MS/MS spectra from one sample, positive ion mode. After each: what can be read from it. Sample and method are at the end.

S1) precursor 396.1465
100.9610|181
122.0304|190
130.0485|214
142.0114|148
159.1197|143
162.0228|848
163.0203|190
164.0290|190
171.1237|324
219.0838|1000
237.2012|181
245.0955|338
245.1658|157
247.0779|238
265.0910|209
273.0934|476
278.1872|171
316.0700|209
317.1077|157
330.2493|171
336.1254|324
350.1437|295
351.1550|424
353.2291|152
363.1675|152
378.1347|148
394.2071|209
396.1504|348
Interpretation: Precursor loses C2H4O2 to 336.1254. Fragments with one fitting formula: 171.1237 C7H15N4O+. No formula scored well. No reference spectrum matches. RT = 269 s

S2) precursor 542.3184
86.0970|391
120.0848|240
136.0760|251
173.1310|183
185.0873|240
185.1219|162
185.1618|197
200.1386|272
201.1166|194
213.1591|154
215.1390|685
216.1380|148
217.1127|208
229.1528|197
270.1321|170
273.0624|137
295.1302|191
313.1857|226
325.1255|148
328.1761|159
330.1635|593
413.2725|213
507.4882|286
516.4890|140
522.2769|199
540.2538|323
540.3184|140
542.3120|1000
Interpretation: Fragments with one fitting formula: 136.0760 C8H10NO+, 86.0970 C5H12N+. Possible markers: 136.0760 (tyrosine immonium), 86.0970 (leucine or isoleucine immonium). No formula scored well. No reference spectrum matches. RT = 162 s

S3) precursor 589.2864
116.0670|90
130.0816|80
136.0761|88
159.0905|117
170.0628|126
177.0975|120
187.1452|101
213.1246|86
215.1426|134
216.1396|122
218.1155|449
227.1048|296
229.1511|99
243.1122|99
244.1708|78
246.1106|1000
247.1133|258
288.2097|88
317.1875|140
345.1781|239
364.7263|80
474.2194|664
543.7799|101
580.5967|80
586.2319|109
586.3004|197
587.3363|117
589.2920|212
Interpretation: Ion C29H41N4O9+, likely [M+H]+ of C29H40N4O9; structure open. This scan alone may not settle the call. (p = 0.87). RT = 209 s

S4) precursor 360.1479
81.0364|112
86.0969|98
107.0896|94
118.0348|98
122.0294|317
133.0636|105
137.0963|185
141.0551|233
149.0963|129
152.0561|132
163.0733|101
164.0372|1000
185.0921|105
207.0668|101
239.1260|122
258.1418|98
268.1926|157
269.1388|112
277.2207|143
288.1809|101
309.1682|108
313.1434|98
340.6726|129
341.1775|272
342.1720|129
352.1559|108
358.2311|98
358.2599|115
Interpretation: Fragments with one fitting formula: 149.0963 C10H13O+, 141.0551 C7H9O3+, 137.0963 C9H13O+, 86.0969 C5H12N+. No formula scored well. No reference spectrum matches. RT = 254 s

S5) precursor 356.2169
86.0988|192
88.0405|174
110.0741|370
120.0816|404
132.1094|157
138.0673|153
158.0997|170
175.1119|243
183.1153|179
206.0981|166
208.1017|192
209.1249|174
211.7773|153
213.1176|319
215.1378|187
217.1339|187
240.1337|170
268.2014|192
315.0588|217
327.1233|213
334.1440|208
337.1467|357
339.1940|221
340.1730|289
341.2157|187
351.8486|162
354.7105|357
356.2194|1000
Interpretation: Ion formula probably C17H30N3O5+. This scan alone may not settle the call. RT = 152 s

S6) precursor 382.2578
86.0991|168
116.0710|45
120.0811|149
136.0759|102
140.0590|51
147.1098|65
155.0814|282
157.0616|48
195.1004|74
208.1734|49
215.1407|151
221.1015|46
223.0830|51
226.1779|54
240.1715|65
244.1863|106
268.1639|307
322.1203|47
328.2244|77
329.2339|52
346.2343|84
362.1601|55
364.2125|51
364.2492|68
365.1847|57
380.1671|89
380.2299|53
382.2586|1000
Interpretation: Precursor loses H2O to 364.2492. Fragment formulas: 136.0759 C8H10NO+, 120.0811 C8H10N+. Ion formula probably C21H36NO5+. RT = 164 s

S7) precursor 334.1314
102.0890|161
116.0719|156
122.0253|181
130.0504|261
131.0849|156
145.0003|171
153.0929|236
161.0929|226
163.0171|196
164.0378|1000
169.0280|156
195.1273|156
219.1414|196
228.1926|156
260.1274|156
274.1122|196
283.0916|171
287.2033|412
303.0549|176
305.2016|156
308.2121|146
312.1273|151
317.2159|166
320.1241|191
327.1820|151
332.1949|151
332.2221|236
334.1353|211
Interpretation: Fragments with one fitting formula: 131.0849 C10H11+, 130.0504 C5H8NO3+. No formula scored well. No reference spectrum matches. RT = 244 s

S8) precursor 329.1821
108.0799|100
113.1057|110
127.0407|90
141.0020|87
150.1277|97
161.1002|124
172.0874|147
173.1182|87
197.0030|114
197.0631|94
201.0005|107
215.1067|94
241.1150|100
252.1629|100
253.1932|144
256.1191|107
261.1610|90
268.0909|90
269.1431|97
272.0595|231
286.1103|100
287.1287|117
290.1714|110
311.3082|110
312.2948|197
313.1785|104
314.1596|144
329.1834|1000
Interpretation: Ion formula probably C17H26N2NaO3+. Another ion of the same compound would help confirm this. RT = 271 s

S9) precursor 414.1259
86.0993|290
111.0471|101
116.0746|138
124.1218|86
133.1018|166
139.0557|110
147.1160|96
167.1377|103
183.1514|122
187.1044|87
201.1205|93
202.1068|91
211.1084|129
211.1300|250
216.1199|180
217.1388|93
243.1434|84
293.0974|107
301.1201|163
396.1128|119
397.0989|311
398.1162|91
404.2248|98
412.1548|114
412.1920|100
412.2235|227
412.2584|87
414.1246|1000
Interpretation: Precursor loses NH3 to 397.0989. Fragments with one fitting formula: 147.1160 C11H15+, 133.1018 C10H13+. No formula scored well. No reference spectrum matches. RT = 158 s

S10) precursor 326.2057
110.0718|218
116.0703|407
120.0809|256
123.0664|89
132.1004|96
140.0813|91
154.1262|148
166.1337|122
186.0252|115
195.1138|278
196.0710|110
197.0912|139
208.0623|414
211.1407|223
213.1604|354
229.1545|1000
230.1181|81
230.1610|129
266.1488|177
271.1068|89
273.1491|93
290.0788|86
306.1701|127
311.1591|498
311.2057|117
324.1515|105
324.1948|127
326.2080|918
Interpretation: Ion formula probably C16H28N3O4+. This scan alone may not settle the call. (p = 0.67). RT = 158 s.
Structure candidates, most likely first: Bestatin, CC(C)CC(NC(=O)C(O)C(N)Cc1ccccc1)C(=O)O as [M+NH4]+ 4%; CC(C)C(NC(=O)C1CCN(C(=O)C2CCCN2)CC1)C(=O)O as [M+H]+ 3%; Pro-Pro-Ile, CCC(C)C(NC(=O)C1CCCN1C(=O)C1CCCN1)C(=O)O as [M+H]+ 3%; not listed 90%

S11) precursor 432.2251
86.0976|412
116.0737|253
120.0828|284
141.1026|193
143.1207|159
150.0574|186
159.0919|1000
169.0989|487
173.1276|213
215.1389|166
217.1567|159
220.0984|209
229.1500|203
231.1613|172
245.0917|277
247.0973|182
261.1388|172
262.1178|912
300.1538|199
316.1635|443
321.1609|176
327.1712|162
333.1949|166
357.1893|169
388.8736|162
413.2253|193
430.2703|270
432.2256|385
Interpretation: Fragments with one fitting formula: 159.0919 C10H11N2+, 141.1026 C7H13N2O+. Possible markers: 159.0919 (tryptophan immonium). No formula scored well. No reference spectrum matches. RT = 183 s

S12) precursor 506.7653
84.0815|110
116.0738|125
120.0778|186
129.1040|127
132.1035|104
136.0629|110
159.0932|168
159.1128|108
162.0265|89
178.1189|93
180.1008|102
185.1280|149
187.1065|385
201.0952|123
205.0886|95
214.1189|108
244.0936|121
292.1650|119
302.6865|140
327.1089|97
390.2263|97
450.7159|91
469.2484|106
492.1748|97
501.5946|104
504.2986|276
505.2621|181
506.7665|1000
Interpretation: Fragments with one fitting formula: 159.1128 C7H15N2O2+, 84.0815 C5H10N+. Possible markers: 84.0815 (lysine or pipecolate immonium). No formula scored well. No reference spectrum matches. RT = 212 s

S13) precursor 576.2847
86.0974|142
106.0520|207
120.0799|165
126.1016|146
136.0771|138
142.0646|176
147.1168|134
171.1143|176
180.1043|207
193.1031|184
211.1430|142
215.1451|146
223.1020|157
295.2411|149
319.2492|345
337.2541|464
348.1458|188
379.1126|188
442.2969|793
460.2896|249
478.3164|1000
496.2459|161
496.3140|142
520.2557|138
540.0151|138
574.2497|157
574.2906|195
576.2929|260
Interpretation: Fragments with one fitting formula: 147.1168 C11H15+, 142.0646 C10H8N+. No formula scored well. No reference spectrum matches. RT = 261 s

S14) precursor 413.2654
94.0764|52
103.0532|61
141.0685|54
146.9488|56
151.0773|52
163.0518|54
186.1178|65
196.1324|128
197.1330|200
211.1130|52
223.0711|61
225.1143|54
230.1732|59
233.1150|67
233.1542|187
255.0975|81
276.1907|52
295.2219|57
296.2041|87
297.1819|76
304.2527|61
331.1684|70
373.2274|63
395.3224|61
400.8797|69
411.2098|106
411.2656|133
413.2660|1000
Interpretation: Fragments: 297.1819 C18H26NaO2+, 233.1542 C15H21O2+, 233.1150 C12H18NaO3+, 197.1330 C15H17+. Ion formula probably C24H38NaO4+. RT = 266 s

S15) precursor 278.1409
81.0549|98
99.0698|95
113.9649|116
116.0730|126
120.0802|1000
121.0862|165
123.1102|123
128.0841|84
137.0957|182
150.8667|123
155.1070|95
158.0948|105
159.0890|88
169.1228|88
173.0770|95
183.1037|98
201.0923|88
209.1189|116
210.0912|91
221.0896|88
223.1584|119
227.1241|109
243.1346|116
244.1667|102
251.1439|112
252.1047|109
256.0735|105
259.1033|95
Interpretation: Fragments with one fitting formula: 169.1228 C10H17O2+, 155.1070 C9H15O2+, 120.0802 C8H10N+. Possible markers: 120.0802 (phenylalanine immonium). No formula scored well. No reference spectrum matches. RT = 164 s

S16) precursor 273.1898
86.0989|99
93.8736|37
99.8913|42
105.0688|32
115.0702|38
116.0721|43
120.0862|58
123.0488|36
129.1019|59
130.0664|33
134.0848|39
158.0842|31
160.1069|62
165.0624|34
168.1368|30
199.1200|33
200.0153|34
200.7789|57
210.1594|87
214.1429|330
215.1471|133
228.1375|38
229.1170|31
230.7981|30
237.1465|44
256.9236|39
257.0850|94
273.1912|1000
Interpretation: No formula scored well. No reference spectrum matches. RT = 140 s

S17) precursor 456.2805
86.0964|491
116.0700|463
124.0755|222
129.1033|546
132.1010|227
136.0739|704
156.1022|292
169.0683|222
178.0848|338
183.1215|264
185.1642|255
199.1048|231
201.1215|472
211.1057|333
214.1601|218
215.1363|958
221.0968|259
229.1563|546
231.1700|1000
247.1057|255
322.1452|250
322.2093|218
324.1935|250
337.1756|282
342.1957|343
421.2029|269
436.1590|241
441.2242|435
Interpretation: Ion C21H38N5O6+, likely [M+H]+ of C21H37N5O6; structure open. This scan alone may not settle the call. (p = 0.85). RT = 166 s

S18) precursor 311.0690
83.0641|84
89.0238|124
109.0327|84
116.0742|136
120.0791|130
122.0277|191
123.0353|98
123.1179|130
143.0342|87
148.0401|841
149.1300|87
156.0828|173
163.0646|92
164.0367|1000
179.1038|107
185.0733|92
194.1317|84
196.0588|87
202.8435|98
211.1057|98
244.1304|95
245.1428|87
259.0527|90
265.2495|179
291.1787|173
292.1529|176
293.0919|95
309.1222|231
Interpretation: Ion formula probably C13H15N2O5S+. (p = 0.65). RT = 171 s

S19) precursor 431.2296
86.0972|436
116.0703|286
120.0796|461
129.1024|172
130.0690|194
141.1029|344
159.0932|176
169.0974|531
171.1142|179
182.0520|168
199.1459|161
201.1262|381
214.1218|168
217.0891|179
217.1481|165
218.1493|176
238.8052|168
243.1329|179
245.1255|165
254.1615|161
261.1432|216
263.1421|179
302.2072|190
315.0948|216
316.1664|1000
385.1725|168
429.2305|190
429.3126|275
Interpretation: Fragments with one fitting formula: 169.0974 C8H13N2O2+, 141.1029 C7H13N2O+, 129.1024 C6H13N2O+, 116.0703 C5H10NO2+, 86.0972 C5H12N+. Possible markers: 86.0972 (leucine or isoleucine immonium). No formula scored well. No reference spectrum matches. RT = 180 s

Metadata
Source: Mus musculus
Instrument: maXis
Preparation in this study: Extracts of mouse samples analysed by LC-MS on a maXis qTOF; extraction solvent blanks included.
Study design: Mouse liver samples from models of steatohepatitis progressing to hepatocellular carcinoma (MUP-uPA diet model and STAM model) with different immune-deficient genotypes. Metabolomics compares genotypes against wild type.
Dataset: Steatohepatitis progresses to cancer via immunosuppression of HCC
Repository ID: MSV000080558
